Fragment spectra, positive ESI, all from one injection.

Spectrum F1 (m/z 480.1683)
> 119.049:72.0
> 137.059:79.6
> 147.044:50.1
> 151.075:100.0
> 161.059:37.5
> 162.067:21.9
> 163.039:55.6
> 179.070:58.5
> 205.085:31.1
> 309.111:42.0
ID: C23H30NO8S+; most likely C23H29NO8S as [M+H]+. No structure assigned. Observed at 3.5 min.
Ranked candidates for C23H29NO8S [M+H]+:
16% COc1cc(C(SCC(N)C(=O)O)C(CO)Oc2ccc(C=CCO)cc2OC)ccc1O (in silico)
84% something else
Peak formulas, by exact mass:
309.111 C19H17O4+ loss of C4H13NO4S
205.085 C12H13O3+
179.070 C10H11O3+
163.039 C9H7O3+
161.059 C10H9O2+
151.075 C9H11O2+
147.044 C9H7O2+
137.059 C8H9O2+
119.049 C8H7O+

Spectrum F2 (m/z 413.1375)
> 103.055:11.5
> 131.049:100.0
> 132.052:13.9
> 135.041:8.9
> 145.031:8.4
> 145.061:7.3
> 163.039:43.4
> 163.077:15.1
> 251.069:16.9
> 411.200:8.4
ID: [M+H]+ of C18H24N2O7S; a weak lead is COc1cc(C=CCNC(CCC(=O)NC(CS)C(=O)O)C(=O)O)ccc1O or something close to it. Likely class: Carboxylic acids and derivatives. Observed at 3.6 min.
Ranked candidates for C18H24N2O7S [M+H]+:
17% COc1cc(C=CCSCC(NC(=O)CCC(N)C(=O)O)C(=O)O)ccc1O
8% COc1cc(C=CCNC(CCC(=O)NC(CS)C(=O)O)C(=O)O)ccc1O
75% something else
Peak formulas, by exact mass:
163.077 C7H15O2S+
163.039 C9H7O3+
145.061 C5H9N2O3+
145.031 C6H9O2S+
135.041 C3H7N2O4+
131.049 C9H7O+
103.055 C8H7+

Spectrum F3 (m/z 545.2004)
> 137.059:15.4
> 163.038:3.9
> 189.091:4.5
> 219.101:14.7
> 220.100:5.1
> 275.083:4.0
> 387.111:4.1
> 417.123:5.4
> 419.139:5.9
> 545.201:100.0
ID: Ion formula probably C26H34NaO11+. Observed at 3.7 min.
Peak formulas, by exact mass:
545.201 C26H34NaO11+ (precursor)
189.091 C12H13O2+
163.038 C9H7O3+
137.059 C8H9O2+

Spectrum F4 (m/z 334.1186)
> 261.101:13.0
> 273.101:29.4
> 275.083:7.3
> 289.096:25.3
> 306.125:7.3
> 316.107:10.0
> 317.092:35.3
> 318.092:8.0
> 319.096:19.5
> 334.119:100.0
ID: Ion formula probably C19H16N3O3+. Observed at 3.6 min.
Peak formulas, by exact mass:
334.119 C19H16N3O3+ (precursor)
317.092 C19H13N2O3+ loss of NH3
316.107 C19H14N3O2+ loss of H2O
306.125 C18H16N3O2+ loss of CO
289.096 C18H13N2O2+ loss of CH3NO
275.083 C17H11N2O2+ loss of C2H5NO
273.101 C18H13N2O+ loss of CH3NO2
261.101 C17H13N2O+ loss of C2H3NO2

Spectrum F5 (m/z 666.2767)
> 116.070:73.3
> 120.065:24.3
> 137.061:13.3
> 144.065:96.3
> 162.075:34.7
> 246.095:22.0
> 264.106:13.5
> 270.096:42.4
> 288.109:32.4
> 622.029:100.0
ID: By mass alone: 116.070 C5H10NO2+. Observed at 4.0 min.

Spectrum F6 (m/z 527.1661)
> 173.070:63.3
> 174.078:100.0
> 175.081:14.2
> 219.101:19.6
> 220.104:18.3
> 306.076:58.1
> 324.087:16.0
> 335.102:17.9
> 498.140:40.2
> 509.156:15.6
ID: Neutral losses: H2O to 509.156, C8H13NO5 to 324.087. Tentative formulas, best first: C26H27N2O10+ (score 0.67, explains 92%). If C26H27N2O10+: fragment formulas: 509.156 C26H25N2O9+, 498.140 C25H24NO10+, 324.087 C18H14NO5+, 306.076 C18H12NO4+, 219.101 C13H15O3+, 173.070 C10H9N2O+. Observed at 3.8 min.

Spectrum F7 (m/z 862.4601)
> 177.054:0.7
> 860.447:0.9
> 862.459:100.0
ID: Ion formula probably C38H72NO20+. Another ion of the same compound would help confirm this. Observed at 4.3 min.

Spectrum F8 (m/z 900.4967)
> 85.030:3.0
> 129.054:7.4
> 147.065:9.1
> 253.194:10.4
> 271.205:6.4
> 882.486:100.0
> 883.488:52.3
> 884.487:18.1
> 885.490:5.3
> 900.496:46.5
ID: [M+H]+ of C45H73NO17; a weak lead is CC1CNC2(OC3CC4C5CC=C6CC(OC7OC(CO)C(O)C(OC8OC(CO)C(O)C(O)C8O)C7OC7OC(C)C(O)C(O)C7O)CCC6(C)C5CCC4(C)C3C2C)C(O)C1 or something close to it. Likely class: Steroids and steroid derivatives. Observed at 3.8 min.
Peak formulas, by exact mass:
900.496 C45H74NO17+ (precursor)
882.486 C45H72NO16+ loss of H2O
271.205 C19H27O+
253.194 C19H25+
147.065 C6H11O4+
129.054 C6H9O3+

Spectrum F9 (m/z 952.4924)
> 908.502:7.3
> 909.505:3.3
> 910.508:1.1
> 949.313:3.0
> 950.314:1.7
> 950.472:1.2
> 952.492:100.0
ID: Ion formula probably C40H80N3O18P2+. Another ion of the same compound would help confirm this. Observed at 4.2 min.

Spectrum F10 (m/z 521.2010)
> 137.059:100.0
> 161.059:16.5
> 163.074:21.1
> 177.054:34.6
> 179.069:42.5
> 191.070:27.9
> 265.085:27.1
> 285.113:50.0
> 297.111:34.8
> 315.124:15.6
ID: Ion formula probably C26H33O11+. Observed at 3.6 min.
Peak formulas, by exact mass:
297.111 C18H17O4+
285.113 C17H17O4+
265.085 C17H13O3+
191.070 C11H11O3+
179.069 C10H11O3+
177.054 C10H9O3+
163.074 C10H11O2+
161.059 C10H9O2+
137.059 C8H9O2+

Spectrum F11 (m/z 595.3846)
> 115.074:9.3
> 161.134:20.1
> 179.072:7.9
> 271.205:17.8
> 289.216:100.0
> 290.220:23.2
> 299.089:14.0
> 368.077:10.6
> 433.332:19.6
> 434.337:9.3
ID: C33H55O9+; most likely C33H54O9 as [M+H]+. No structure assigned. Likely class: Steroids and steroid derivatives. Observed at 4.3 min.
Peak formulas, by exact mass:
433.332 C27H45O4+ loss of C6H10O5
299.089 C17H15O5+
289.216 C19H29O2+
271.205 C19H27O+
179.072 C10H11O3+
161.134 C12H17+
115.074 C6H11O2+

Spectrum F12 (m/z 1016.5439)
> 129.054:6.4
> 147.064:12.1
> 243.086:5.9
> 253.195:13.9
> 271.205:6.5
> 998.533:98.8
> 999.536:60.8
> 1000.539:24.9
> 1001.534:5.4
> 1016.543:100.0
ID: [M+H]+ of C50H81NO20; a weak lead is CC1CCC2(NC1)OC1CC3C4CC=C5CC(OC6OC(CO)C(OC7OC(C)C(O)C(O)C7OC7OCC(O)C(O)C7O)C(O)C6OC6OC(C)C(O)C(O)C6O)CCC5(C)C4CCC3(C)C1C2CO or something close to it. Observed at 3.9 min.
Ranked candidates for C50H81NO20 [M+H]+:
17% CC1CCC2(NC1)OC1CC3C4CC=C5CC(OC6OC(CO)C(OC7OC(C)C(O)C(O)C7OC7OCC(O)C(O)C7O)C(O)C6OC6OC(C)C(O)C(O)C6O)CCC5(C)C4CCC3(C)C1C2CO
4% CC1CNC2(OC3CC4C5CC=C6CC(OC7OC(CO)C(OC8OC(C)C(O)C(O)C8OC8OCC(O)C(O)C8O)C(O)C7OC7OC(C)C(O)C(O)C7O)CCC6(C)C5CCC4(C)C3C2C)C(O)C1 (in silico)
79% something else
Peak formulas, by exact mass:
1016.543 C50H82NO20+ (precursor)
998.533 C50H80NO19+ loss of H2O
271.205 C19H27O+
253.195 C19H25+
243.086 C11H15O6+
147.064 C6H11O4+
129.054 C6H9O3+

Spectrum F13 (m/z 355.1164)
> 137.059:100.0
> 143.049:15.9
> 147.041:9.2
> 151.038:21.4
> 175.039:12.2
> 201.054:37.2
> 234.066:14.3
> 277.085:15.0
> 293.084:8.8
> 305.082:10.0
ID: C20H19O6+; most likely C20H18O6 as [M+H]+. No structure assigned. Observed at 4.2 min.
Ranked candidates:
45% COc1cc(C2Oc3c(OC)cc(C=CC=O)cc3C2C=O)ccc1O as [M+H]+
5% COc1cc(C2OC(=O)C3C(c4ccc(O)c(OC)c4)OCC23)ccc1O as [M+H-H2O]+
50% something else
Peak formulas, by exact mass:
305.082 C19H13O4+ loss of CH6O2
277.085 C18H13O3+ loss of C2H6O3
201.054 C12H9O3+ loss of C8H10O3
175.039 C10H7O3+ loss of C10H12O3
151.038 C8H7O3+
143.049 C10H7O+
137.059 C8H9O2+

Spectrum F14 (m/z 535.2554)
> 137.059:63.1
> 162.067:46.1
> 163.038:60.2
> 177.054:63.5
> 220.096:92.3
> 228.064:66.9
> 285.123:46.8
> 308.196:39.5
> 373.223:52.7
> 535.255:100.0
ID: Tentative formulas, best first: C32H36N2NaO4+ (score 0.38, explains 97%). Observed at 4.1 min.

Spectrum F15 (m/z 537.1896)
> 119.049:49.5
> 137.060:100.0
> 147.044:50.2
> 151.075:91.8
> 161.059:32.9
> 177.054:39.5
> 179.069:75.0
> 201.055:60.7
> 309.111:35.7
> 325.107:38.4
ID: Tentative formulas, best first: C33H29O7+ (score 0.14, explains 100%). Observed at 3.5 min.

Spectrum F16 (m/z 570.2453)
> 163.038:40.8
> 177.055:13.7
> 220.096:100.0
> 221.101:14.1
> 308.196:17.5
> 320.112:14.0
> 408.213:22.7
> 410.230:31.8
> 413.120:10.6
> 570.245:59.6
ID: Ion formula probably C29H36N3O9+. Observed at 3.6 min.
Peak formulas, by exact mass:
570.245 C29H36N3O9+ (precursor)
413.120 C22H21O8+ loss of C7H15N3O
308.196 C16H26N3O3+
220.096 C12H14NO3+
177.055 C10H9O3+
163.038 C9H7O3+

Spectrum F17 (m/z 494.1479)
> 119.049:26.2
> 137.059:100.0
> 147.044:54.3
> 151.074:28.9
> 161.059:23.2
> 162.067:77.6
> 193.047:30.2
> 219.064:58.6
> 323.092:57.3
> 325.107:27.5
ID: C23H28NO9S+; most likely C23H27NO9S as [M+H]+. No structure assigned. Observed at 3.5 min.
Peak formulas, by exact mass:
219.064 C12H11O4+
193.047 C10H9O4+
161.059 C10H9O2+
151.074 C9H11O2+
147.044 C9H7O2+
137.059 C8H9O2+
119.049 C8H7O+

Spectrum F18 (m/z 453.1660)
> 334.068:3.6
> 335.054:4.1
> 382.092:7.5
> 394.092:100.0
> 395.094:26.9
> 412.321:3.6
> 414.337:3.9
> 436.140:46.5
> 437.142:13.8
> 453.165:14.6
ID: Neutral losses: NH3 to 436.140, C3H9N to 394.092. Tentative formulas, best first: C21H29N2O7S+ (score 0.25, explains 84%); C22H26N2NaO7+ (score 0.12, explains 87%). Observed at 3.9 min.

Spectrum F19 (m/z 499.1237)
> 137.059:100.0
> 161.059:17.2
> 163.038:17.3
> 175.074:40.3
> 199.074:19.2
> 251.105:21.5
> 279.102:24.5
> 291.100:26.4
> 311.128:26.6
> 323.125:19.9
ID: [M+H-H2O]+ of C25H24O12; best candidate, uncertain: Isochlorogenic acid A, O=C(C=Cc1ccc(O)c(O)c1)OC1CC(O)(C(=O)O)CC(OC(=O)C=Cc2ccc(O)c(O)c2)C1O. Likely class: Organooxygen compounds. This scan alone may not settle the call. Observed at 4.0 min.
Ranked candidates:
60% Isochlorogenic acid A, O=C(C=Cc1ccc(O)c(O)c1)OC1CC(O)(C(=O)O)CC(OC(=O)C=Cc2ccc(O)c(O)c2)C1O as [M+H-H2O]+
6% 3,4-di-O-caffeoylquinic acid, O=C(C=Cc1ccc(O)c(O)c1)OC1CC(O)(C(=O)O)CC(O)C1OC(=O)C=Cc1ccc(O)c(O)c1 as [M+H-H2O]+
5% Cynarin, O=C(C=Cc1ccc(O)c(O)c1)OC1CC(OC(=O)C=Cc2ccc(O)c(O)c2)(C(=O)O)CC(O)C1O as [M+H-H2O]+
4% 3,4-Dicaffeoyl-1,5-quinolactone, O=C(C=Cc1ccc(O)c(O)c1)OC1CC2(O)CC(OC2=O)C1OC(=O)C=Cc1ccc(O)c(O)c1 as [M+H]+
25% something else
Peak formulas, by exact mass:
323.125 C20H19O4+ loss of C5H4O7
311.128 C19H19O4+ loss of C6H4O7
291.100 C19H15O3+
279.102 C18H15O3+
251.105 C17H15O2+
199.074 C13H11O2+
175.074 C11H11O2+
163.038 C9H7O3+
161.059 C10H9O2+
137.059 C8H9O2+

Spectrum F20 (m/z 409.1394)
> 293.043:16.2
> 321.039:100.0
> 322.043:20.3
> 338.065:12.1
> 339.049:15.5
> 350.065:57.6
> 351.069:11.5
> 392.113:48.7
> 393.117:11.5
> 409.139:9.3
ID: Likely metal adduct ion. Observed at 3.7 min.

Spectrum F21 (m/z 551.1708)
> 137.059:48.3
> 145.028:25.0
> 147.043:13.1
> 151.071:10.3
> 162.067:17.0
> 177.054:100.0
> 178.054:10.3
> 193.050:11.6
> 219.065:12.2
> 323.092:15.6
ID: Tentative formulas, best first: C21H31N2O15+ (score 0.16, explains 96%). Observed at 3.6 min.

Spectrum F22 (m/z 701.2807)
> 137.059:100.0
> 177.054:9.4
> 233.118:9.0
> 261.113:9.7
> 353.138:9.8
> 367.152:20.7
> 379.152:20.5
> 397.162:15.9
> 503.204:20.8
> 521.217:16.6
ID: Ion formula probably C36H45O14+. Observed at 4.4 min.
Peak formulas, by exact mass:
521.217 C30H33O8+ loss of C6H12O6
503.204 C30H31O7+ loss of C6H14O7
397.162 C23H25O6+
367.152 C22H23O5+
353.138 C21H21O5+
261.113 C15H17O4+
233.118 C14H17O3+
177.054 C10H9O3+
137.059 C8H9O2+

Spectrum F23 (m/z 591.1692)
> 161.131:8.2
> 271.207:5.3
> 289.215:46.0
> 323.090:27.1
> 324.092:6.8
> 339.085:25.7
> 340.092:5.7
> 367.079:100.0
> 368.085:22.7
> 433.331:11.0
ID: Ion formula probably C28H31O14+. Observed at 4.3 min.
Peak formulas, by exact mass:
367.079 C20H15O7+
339.085 C19H15O6+
323.090 C19H15O5+
161.131 C12H17+

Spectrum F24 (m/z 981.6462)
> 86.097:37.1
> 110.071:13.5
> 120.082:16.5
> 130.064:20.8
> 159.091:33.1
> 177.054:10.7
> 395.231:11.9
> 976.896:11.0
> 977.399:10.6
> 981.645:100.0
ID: By mass alone: 86.097 C5H12N+. Commonly read as 86.097 (leucine or isoleucine immonium), though other structures fit. Observed at 4.5 min.

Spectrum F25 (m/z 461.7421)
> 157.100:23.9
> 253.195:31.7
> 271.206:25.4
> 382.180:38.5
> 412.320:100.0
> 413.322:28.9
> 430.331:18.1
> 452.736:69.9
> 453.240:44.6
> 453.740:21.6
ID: Unknown. Observed at 3.8 min.

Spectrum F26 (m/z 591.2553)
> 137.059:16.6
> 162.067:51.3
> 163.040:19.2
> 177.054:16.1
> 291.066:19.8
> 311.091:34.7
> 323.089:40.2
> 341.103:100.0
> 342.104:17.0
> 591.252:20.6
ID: Tentative formulas, best first: C32H40NaO9+ (score 0.12, explains 100%). Observed at 3.8 min.

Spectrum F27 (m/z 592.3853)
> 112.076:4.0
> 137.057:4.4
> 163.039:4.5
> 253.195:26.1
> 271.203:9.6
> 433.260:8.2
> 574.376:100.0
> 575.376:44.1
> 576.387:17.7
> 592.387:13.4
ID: C33H54NO8+; most likely C33H53NO8 as [M+H]+. No structure assigned. Likely class: Steroids and steroid derivatives. Observed at 3.8 min.
Peak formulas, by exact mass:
592.387 C33H54NO8+ (precursor)
574.376 C33H52NO7+ loss of H2O
433.260 C25H37O6+ loss of C8H17NO2
271.203 C19H27O+
253.195 C19H25+
163.039 C9H7O3+
112.076 C6H10NO+

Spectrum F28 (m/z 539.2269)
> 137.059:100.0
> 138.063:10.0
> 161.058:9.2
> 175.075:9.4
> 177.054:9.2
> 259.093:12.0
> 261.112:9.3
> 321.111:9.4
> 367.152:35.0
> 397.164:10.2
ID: Ion formula probably C30H35O9+. Observed at 4.4 min.
Ranked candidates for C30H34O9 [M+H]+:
23% Spathulatol, COc1cc(C2Oc3c(OC)cc4c(c3C2CO)C(c2ccc(O)c(OC)c2)C(CO)C(CO)C4)ccc1O
77% something else
Peak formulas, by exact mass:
397.164 C23H25O6+ loss of C7H10O3
367.152 C22H23O5+ loss of C8H12O4
321.111 C20H17O4+
261.112 C15H17O4+
177.054 C10H9O3+
175.075 C11H11O2+
161.058 C10H9O2+
137.059 C8H9O2+

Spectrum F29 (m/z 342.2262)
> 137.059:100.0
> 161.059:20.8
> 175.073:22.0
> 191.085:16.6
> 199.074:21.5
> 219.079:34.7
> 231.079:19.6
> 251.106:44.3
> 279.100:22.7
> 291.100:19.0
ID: Ion formula probably C18H32NO5+. Some main peaks are unassigned, so the spectrum may be mixed. Observed at 4.4 min.

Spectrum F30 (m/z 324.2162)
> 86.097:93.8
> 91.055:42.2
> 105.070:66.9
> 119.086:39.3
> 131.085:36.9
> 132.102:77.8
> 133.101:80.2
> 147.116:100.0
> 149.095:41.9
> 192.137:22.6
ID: Likely JA-L-Ile, CCC=CCC1C(=O)CCC1CC(=O)NC(C(=O)O)C(C)CC or a close isomer (C18H29NO4, [M+H]+). Observed at 4.2 min.
Ranked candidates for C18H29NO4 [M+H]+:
89% JA-L-Ile, CCC=CCC1C(=O)CCC1CC(=O)NC(C(=O)O)C(C)CC
3% CCC=CCC1C(=O)CCC1CC(=O)NC(CC(C)C)C(=O)O
8% something else
Peak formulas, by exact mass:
192.137 C12H18NO+ loss of C6H12O3
149.095 C10H13O+ loss of C8H17NO3
147.116 C11H15+ loss of C7H15NO4
133.101 C10H13+ loss of C8H17NO4
132.102 C6H14NO2+ loss of C12H16O2
131.085 C10H11+ loss of C8H19NO4
119.086 C9H11+
105.070 C8H9+
91.055 C7H7+
86.097 C5H12N+

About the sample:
Source given for the study: food metagenome
Acquired on: maXis
Run details: material: eggplant; method: C18 RP-UHPLC, positive mode, Bruker maXis Impact; setting: food; extract: ethanol; food type: Eggplant_raw
Data set: GFOP - Food subset - Ion Identity Networking
Accession: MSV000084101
